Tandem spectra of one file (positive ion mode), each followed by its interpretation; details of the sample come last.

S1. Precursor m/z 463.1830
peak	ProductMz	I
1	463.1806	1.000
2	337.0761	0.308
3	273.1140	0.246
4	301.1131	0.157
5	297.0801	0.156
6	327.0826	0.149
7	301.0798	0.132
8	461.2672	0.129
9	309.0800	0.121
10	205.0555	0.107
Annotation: [M+Na]+ of C24H28N2O6, probably Diferuloyl putrescine, COc1cc(C=CC(=O)NCCCCNC(=O)C=Cc2ccc(O)c(OC)c2)ccc1O. Likely class: Cinnamic acids and derivatives. Another ion of the same compound would help confirm this. Observed at 229 s.
Peak formulas, by exact mass: 463.1806: precursor; 337.0761: C16H14N2NaO5+; 301.1131: C14H18N2NaO4+

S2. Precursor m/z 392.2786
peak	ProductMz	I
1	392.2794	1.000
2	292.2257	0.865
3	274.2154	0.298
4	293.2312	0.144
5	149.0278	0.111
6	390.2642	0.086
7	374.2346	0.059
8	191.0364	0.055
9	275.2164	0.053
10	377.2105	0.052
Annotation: Ion formula probably C23H38NO4+. Observed at 245 s.
Peak formulas, by exact mass: 392.2794: precursor; 292.2257: C18H30NO2+; 274.2154: C18H28NO+

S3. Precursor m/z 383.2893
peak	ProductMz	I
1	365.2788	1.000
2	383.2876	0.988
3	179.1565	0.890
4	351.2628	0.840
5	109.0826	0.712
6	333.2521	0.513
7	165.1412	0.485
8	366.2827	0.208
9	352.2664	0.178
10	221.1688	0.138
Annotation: Neutral losses: H2O to 365.2788, CH4O to 351.2628. Observed at 246 s.

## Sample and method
Source given for the study: animalia
Mass spectrometer: maXis
Preparation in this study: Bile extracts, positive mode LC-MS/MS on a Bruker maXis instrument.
Method: positive mode LC-MS/MS, maXis
Material: bile
Dataset: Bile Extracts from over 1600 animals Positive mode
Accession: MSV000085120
